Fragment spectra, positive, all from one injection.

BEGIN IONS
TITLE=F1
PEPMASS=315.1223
105.034 50 C7H5O+
106.038 3
149.059 100 C9H9O2+
150.064 10
END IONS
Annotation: Likely Diethylene glycol dibenzoate, O=C(OCCOCCOC(=O)c1ccccc1)c1ccccc1 or a close isomer (C18H18O5, [M+H]+). Confidence 0.89. RT 1.2 min.
Structure candidates for C18H18O5 [M+H]+, most likely first: Diethylene glycol dibenzoate, O=C(OCCOCCOC(=O)c1ccccc1)c1ccccc1: 42%; not listed: 58%

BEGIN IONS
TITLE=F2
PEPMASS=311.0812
92.050 16 C6H6N+ (*c1ccc(N)cc1)
108.045 42 C6H6NO+
110.060 2
127.050 4
141.053 5
154.061 11 C6H8N3O2+ (*Nc1cc(OC)nc(OC)n1)
155.069 6
156.011 34 C6H6NO2S+ (*S(=O)(=O)c1ccc(N)cc1)
156.077 100 C6H10N3O2+ (*Nc1cc(OC)nc(OC)n1)
157.048 2
157.080 5
173.058 9
218.023 8 C6H8N3O4S+ (*S(=O)(=O)Nc1cc(OC)nc(OC)n1)
230.079 5
245.103 10 C12H13N4O2+ (loss of H2O2S)
311.081 13 C12H15N4O4S+ (precursor)
END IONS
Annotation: [M+H]+ of C12H14N4O4S, probably Sulfadimethoxine, COc1cc(NS(=O)(=O)c2ccc(N)cc2)nc(OC)n1. Class: Benzene and substituted derivatives. Confidence 0.79. RT 3.9 min.
Structure candidates for C12H14N4O4S [M+H]+, most likely first: Sulfadimethoxine, COc1cc(NS(=O)(=O)c2ccc(N)cc2)nc(OC)n1: 79%; sulphamoprine, COc1cc(OC)nc(NS(=O)(=O)c2ccc(N)cc2)n1: 9%; Sulfadoxine, COc1ncnc(NS(=O)(=O)c2ccc(N)cc2)c1OC: 5%; not listed: 7%

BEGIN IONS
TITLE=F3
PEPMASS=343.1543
105.034 100 C7H5O+
106.036 11
131.001 6
154.999 6
163.075 86 C10H11O2+
164.076 7
199.096 4 C10H15O4+
END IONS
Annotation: Likely Di(propylene glycol) dibenzoate, CC(COCC(C)OC(=O)c1ccccc1)OC(=O)c1ccccc1 or a close isomer (C20H22O5, [M+H]+). Class: Benzene and substituted derivatives. Confidence 0.83. RT 0.4 min.
Structure candidates for C20H22O5 [M+H]+, most likely first: Di(propylene glycol) dibenzoate, CC(COCC(C)OC(=O)c1ccccc1)OC(=O)c1ccccc1: 41%; 2-(2-benzoyloxypropoxy)propyl benzoate, CC(COC(=O)c1ccccc1)OCC(C)OC(=O)c1ccccc1: 11%; 3-(3-benzoyloxypropoxy)propyl benzoate, O=C(OCCCOCCCOC(=O)c1ccccc1)c1ccccc1: 10%; 2-(1-benzoyloxypropan-2-yloxy)propyl benzoate, CC(COC(=O)c1ccccc1)OC(C)COC(=O)c1ccccc1: 9%; not listed: 29%

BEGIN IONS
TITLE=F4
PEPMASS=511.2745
87.045 8 C4H7O2+
89.060 49 C4H9O2+
99.044 18 C5H7O2+
101.024 9 C4H5O3+
102.067 5
124.081 13
133.086 43 C6H13O3+
139.074 6 C8H11O2+
144.077 6
145.049 100 C6H9O4+
146.051 6
157.018 6
177.112 14 C8H17O4+
195.090 5
233.071 8
279.215 6 C14H31O5+
283.112 6
297.222 30 C21H29O+
349.188 5 C16H29O8+
437.239 5 C20H37O10+ (loss of C3H6O2)
509.270 5
509.305 5
END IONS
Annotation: Best ion formula, uncertain: C23H43O12+. Confidence 0.53. RT 4.1 min.

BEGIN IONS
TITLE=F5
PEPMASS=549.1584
181.051 2
233.077 12 C11H14NaO4+
337.104 100 C18H18NaO5+
337.195 2
338.106 15
339.112 4
549.157 18 C24H30NaO13+ (precursor)
END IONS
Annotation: Tentatively COc1cc(C(=O)OCC2OC(Oc3cc(OC)c(OC)c(OC)c3)C(O)C(O)C2O)cc(OC)c1O or a related isomer (C24H30O13, [M+Na]+). Class: Tannins. Another ion of the same compound would help confirm this. Confidence 0.52. RT 3.8 min.

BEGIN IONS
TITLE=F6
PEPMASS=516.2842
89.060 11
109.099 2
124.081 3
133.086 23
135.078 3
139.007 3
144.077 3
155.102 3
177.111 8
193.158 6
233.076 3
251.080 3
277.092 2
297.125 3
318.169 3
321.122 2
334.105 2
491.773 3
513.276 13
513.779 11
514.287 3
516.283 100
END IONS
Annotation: Small ions: 133.086 C6H13O3+, 89.060 C4H9O2+. Possible markers: 133.086 (polyethylene glycol unit), 89.060 (polyethylene glycol unit). RT 3.9 min.

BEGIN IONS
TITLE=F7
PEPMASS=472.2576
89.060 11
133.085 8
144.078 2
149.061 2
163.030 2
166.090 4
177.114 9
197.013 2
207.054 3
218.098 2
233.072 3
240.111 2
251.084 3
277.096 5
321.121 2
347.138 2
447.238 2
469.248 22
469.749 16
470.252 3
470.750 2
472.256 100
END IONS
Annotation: Small ions: 89.060 C4H9O2+. Possible markers: 89.060 (polyethylene glycol unit). RT 3.8 min.

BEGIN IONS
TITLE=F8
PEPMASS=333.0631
105.034 34 C7H5O+
131.001 6
149.060 100 C9H9O2+
150.061 20
161.065 8
189.044 7 C5H9N4O2S+
207.054 9
233.071 14
251.080 9
277.092 12
321.125 5
333.062 30 C12H14N4NaO4S+ (precursor)
END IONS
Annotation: [M+Na]+ of C12H14N4O4S, probably Sulfadimethoxine, COc1cc(NS(=O)(=O)c2ccc(N)cc2)nc(OC)n1. Class: Benzene and substituted derivatives. Another ion of the same compound would help confirm this. Confidence 0.74. RT 3.9 min.

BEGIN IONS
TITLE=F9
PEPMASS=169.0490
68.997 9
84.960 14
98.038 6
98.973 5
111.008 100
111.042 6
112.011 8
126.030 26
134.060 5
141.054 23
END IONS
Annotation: Mass differences fit CO to 141.054. Tentative formulas, best first: C8H9O4+ 0.78. If right, neutral C8H8O4, [M+H]+. If C8H9O4+: peaks explained: 141.054 C7H9O3+, 111.008 C5H3O3+, 68.997 C3HO2+. RT 1.8 min.

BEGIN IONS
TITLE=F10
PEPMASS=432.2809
89.060 100 C4H9O2+ (*CCOCCO)
105.034 8 C7H5O+
133.086 65 C6H13O3+ (*CCOCCOCCO)
151.036 8
177.111 33 C8H17O4+ (*CCOCCOCCOCCO)
213.043 8
215.055 9 C9H11O6+
231.054 14
241.077 7
249.064 11
261.107 7
END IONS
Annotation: [M+NH4]+ of C18H38O10, probably Nonaethylene glycol, OCCOCCOCCOCCOCCOCCOCCOCCOCCO. Class: Organooxygen compounds. Confidence 0.83. RT 3.0 min.
Structure candidates for C18H38O10 [M+NH4]+, most likely first: Nonaethylene glycol, OCCOCCOCCOCCOCCOCCOCCOCCOCCO: 83%; not listed: 17%

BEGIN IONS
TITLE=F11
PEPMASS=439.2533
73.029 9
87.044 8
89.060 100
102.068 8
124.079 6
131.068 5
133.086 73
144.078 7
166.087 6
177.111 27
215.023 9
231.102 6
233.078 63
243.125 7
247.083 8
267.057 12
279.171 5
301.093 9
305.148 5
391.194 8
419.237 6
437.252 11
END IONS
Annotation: Small ions: 89.060 C4H9O2+, 87.044 C4H7O2+, 73.029 C3H5O2+. Possible markers: 89.060 (polyethylene glycol unit). RT 3.8 min.

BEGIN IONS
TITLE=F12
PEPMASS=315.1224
105.033 62 C7H5O+
106.038 3
139.074 3
149.060 100 C9H9O2+
150.063 3
152.048 3
153.056 2
154.063 2
166.061 4
167.070 9 C9H11O3+
170.057 3
178.064 10 C10H10O3+•
179.034 6 C9H7O4+
182.057 16 C9H10O4+•
182.090 3
185.083 3
191.072 3
193.050 3
194.058 18 C10H10O4+•
197.079 10 C10H13O4+
209.081 5 C11H13O4+
221.081 3
END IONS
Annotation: Tentatively Diethylene glycol dibenzoate, O=C(OCCOCCOC(=O)c1ccccc1)c1ccccc1 (C18H18O5, [M+H]+). Confidence 0.55. RT 2.5 min.
Structure candidates for C18H18O5 [M+H]+, most likely first: Diethylene glycol dibenzoate, O=C(OCCOCCOC(=O)c1ccccc1)c1ccccc1: 55%; COc1cc(O)c(C=CC(=O)c2ccccc2)c(OC)c1OC: 9%; COc1cc(OC)c(OC)c(O)c1C=CC(=O)c1ccccc1: 3%; not listed: 33%

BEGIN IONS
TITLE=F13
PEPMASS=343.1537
105.034 100 C7H5O+
106.036 7
131.001 9
163.074 78 C10H11O2+
164.080 6
181.054 5
183.099 65
184.102 9
199.063 7
END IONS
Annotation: Tentatively Di(propylene glycol) dibenzoate, CC(COCC(C)OC(=O)c1ccccc1)OC(=O)c1ccccc1 or a related isomer (C20H22O5, [M+H]+). This scan alone may not settle the call. Confidence 0.58. RT 1.0 min.
Structure candidates for C20H22O5 [M+H]+, most likely first: Di(propylene glycol) dibenzoate, CC(COCC(C)OC(=O)c1ccccc1)OC(=O)c1ccccc1: 23%; 2-(2-benzoyloxypropoxy)propyl benzoate, CC(COC(=O)c1ccccc1)OCC(C)OC(=O)c1ccccc1: 14%; 3-(3-benzoyloxypropoxy)propyl benzoate, O=C(OCCCOCCCOC(=O)c1ccccc1)c1ccccc1: 7%; 3-(2-benzoyloxypropoxy)propyl benzoate, CC(COCCCOC(=O)c1ccccc1)OC(=O)c1ccccc1: 3%; not listed: 53%

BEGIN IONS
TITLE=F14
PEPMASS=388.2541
87.044 7 C4H7O2+
89.059 97 C4H9O2+ (*CCOCCO)
90.062 7
133.086 100 C6H13O3+ (*CCOCCOCCO)
134.089 6
149.009 6 C4H5O6+
149.094 6
177.007 8
177.112 32 C8H17O4+ (*CCOCCOCCOCCO)
215.023 7
283.174 5 C12H27O7+ (*OCCOCCOCCOCCOCCOCCO)
371.228 15 C16H35O9+ (loss of NH3)
END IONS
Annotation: [M+NH4]+ of C16H34O9, probably Octaethylene glycol, OCCOCCOCCOCCOCCOCCOCCOCCO. Class: Organooxygen compounds. Confidence 0.88. RT 2.8 min.
Structure candidates for C16H34O9 [M+NH4]+, most likely first: Octaethylene glycol, OCCOCCOCCOCCOCCOCCOCCOCCO: 88%; not listed: 12%

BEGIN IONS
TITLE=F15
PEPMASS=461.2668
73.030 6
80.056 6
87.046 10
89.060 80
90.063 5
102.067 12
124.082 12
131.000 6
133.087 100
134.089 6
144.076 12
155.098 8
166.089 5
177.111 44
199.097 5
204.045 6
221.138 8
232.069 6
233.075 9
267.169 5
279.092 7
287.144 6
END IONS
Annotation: Small ions: 144.076 C5H10N3O2+, 133.087 C6H13O3+, 89.060 C4H9O2+. Possible markers: 133.087 (polyethylene glycol unit), 89.060 (polyethylene glycol unit). RT 3.8 min.

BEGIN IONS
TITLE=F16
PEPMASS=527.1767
123.044 2
140.046 4
153.054 9 C8H9O3+
154.060 3
155.069 2
181.049 100 C9H9O4+
182.052 10
185.081 19 C9H13O4+
186.083 3
199.062 4
247.091 2
325.092 6 C15H17O8+
343.101 3
END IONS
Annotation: Tentatively COc1cc(C(=O)OCC2OC(Oc3cc(OC)c(OC)c(OC)c3)C(O)C(O)C2O)cc(OC)c1O or a related isomer (C24H30O13, [M+H]+). Class: Tannins. Confidence 0.53. RT 3.7 min.
Structure candidates for C24H30O13 [M+H]+, most likely first: COc1cc(C(=O)OCC2OC(Oc3cc(OC)c(OC)c(OC)c3)C(O)C(O)C2O)cc(OC)c1O: 12%; COc1cc(OC)c(OC2OC(COC(=O)c3cc(OC)c(O)c(OC)c3)C(O)C(O)C2O)c(OC)c1 (in silico): 4%; not listed: 84%

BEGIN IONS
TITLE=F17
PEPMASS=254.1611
70.067 4
98.060 8 C5H8NO+
125.071 20 C6H9N2O+
153.065 2
154.074 3
167.118 28 C9H15N2O+ (loss of C2H5N3O)
168.121 2
194.131 2
195.112 100 C10H15N2O2+ (loss of CH5N3)
196.117 9
254.161 8 C11H20N5O2+ (precursor)
END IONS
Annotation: Tentatively Verpacamide A, NC(N)=NCCCC1NC(=O)C2CCCN2C1=O or a related isomer (C11H19N5O2, [M+H]+). Class: Carboxylic acids and derivatives. Confidence 0.68. RT 0.4 min.
Structure candidates for C11H19N5O2 [M+H]+, most likely first: Verpacamide A, NC(N)=NCCCC1NC(=O)C2CCCN2C1=O: 68%; not listed: 32%

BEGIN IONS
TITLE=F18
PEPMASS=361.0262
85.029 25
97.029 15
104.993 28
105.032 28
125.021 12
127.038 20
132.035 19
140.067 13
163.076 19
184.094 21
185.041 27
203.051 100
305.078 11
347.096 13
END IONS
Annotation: Small ions: 97.029 C5H5O2+, 85.029 C4H5O2+. RT 0.2 min.

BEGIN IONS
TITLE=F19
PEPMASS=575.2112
167.070 9 C9H11O3+
181.049 12 C9H9O4+
249.109 12 C12H18NaO4+
251.117 4
261.112 4 C15H17O4+
285.054 6
285.130 3 C12H22NaO6+
301.095 4
337.104 6 C18H18NaO5+
365.137 6 C20H22NaO5+
387.139 4 C19H24NaO7+
560.192 4
571.322 7
572.326 27
575.210 100 C27H36NaO12+ (precursor)
END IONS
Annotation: Best ion formula, uncertain: C27H36NaO12+. Confidence 0.57. RT 3.3 min.

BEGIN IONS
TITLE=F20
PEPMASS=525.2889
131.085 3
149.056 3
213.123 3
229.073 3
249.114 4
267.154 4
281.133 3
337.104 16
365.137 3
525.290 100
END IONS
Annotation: Best ion formula, uncertain: C22H46NaO12+. Another ion of the same compound would help confirm this. RT 3.3 min.

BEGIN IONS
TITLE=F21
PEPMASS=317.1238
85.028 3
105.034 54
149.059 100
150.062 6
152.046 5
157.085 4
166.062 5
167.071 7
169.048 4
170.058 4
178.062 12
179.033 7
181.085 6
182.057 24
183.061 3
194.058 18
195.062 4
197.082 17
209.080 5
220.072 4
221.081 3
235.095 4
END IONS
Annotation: Tentative formulas, best first: C15H17N4O4+ 0.27. RT 2.6 min.

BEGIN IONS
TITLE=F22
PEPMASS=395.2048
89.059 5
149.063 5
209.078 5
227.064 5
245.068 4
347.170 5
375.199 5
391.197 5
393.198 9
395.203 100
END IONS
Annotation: Composition C19H32NaO7+; not identified further. Another ion of the same compound would help confirm this. RT 3.6 min.

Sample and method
Organism: Homo sapiens
Acquired on: maXis
Preparation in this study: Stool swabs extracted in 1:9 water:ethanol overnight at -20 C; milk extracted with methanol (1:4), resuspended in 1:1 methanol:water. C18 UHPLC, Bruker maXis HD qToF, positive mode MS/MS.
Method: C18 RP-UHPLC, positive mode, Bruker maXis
Material: infant stool
Clinical group: preterm infant
Dataset: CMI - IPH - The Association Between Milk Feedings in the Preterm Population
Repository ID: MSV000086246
